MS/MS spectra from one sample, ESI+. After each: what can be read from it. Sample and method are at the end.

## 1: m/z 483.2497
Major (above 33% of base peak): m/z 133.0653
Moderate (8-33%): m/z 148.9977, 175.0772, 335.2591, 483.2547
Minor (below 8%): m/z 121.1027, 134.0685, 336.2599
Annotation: [M+Na]+ of C23H41O7P; a weak lead is CCC=CCC=CCC=CCCCCCCCC(=O)OCC(O)COP(=O)(O)OCC or something close to it. Class: Glycerophospholipids. This scan alone may not settle the call. Eluted at 425 s.
Fragment ions: m/z 133.0653 C9H9O+; m/z 148.9977 C2H7NaO4P+
Structure candidates for C23H41O7P [M+Na]+, most likely first: CCC=CCC=CCC=CCCCCCCCC(=O)OCC(O)COP(=O)(O)OCC: 39%; something else: 61%

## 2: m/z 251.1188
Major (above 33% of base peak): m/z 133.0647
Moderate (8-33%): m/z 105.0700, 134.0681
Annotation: Tentative composition C16H15N2O+. Eluted at 449 s.
Fragment ions: m/z 105.0700 C8H9+ (loss of C8H6N2O); m/z 133.0647 C9H9O+ (loss of C7H6N2)

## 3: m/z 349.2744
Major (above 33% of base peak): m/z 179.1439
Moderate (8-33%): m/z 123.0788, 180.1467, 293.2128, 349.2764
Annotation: Composition C22H37O3+; not identified further. This scan alone may not settle the call. Eluted at 519 s.

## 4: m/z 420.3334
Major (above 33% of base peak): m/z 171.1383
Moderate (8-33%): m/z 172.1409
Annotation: Tentative composition C22H46NO6+. Eluted at 521 s.
Fragment ions: m/z 171.1383 C10H19O2+

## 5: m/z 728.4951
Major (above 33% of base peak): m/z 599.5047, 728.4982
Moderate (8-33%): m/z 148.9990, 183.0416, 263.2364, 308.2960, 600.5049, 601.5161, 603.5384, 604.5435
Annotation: Formula: undetermined. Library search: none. Eluted at 584 s.

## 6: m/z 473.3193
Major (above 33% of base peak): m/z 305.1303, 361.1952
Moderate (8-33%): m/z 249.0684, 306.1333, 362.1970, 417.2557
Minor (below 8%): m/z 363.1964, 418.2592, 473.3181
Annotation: C29H46O3P+; most likely C29H45O3P as [M+H]+. No structure assigned. Eluted at 588 s.

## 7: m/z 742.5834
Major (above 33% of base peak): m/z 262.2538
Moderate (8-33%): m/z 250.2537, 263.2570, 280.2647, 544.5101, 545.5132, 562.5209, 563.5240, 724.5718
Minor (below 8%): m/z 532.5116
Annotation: Composition C42H80NO9+; not identified further. Eluted at 629 s.

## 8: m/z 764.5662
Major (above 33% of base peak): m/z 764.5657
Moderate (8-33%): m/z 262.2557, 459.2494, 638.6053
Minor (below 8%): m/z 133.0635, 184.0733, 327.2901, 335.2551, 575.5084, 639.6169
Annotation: Tentative composition C42H79NNaO9+. Another ion of the same compound would help confirm this. Eluted at 631 s.

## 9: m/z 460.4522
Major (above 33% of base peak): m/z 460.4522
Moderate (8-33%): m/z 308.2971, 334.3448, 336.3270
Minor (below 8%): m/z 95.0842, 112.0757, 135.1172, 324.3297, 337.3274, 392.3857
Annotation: Tentative composition C31H58NO+. Eluted at 663 s.

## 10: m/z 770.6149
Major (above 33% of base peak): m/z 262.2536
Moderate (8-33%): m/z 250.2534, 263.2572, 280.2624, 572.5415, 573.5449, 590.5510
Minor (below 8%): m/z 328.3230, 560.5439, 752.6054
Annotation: Composition C44H84NO9+; not identified further. Eluted at 664 s.

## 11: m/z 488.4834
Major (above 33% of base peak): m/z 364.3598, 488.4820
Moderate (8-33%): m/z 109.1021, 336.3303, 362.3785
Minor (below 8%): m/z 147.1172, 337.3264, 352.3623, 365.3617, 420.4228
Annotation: Tentative composition C33H62NO+. This scan alone may not settle the call. Eluted at 704 s.

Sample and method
Source given for the study: food metagenome
Instrument: maXis
Method: dilution 1x
Material: galangal
Data set: GFOP - subsets - Qemistree
